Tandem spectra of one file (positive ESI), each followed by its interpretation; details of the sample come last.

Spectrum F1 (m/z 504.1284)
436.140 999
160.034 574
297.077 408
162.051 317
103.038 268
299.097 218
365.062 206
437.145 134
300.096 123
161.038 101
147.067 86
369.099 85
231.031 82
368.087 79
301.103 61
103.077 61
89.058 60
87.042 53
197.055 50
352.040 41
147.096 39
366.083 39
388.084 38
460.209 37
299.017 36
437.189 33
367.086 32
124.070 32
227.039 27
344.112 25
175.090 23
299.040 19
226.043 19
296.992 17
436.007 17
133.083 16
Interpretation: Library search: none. Formula candidates: C19H26N3O11S+ 0.11. By mass alone: 103.038 C4H7O3+. Retention time: 9.5 min.

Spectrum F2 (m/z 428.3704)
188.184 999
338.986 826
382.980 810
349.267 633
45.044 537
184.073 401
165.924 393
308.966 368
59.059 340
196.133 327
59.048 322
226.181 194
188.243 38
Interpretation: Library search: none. No confident formula. By mass alone: 59.059 C2H7N2+, 59.048 C3H7O+. Retention time: 13.6 min.

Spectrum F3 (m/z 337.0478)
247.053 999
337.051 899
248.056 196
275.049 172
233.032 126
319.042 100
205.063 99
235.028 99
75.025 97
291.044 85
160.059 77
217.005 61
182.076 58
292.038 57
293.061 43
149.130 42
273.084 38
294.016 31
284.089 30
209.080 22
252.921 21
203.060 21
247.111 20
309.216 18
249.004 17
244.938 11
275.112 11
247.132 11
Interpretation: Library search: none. Formula candidates: C14H13N2O6S+ 0.41. Retention time: 14.1 min.

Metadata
Source: Homo sapiens
Instrument: 6545 Q-TOF LC/MS
Dose: 2 uL injection
Project: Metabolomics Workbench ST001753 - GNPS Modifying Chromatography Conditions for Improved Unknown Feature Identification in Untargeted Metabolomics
Tags: GNPS
Repository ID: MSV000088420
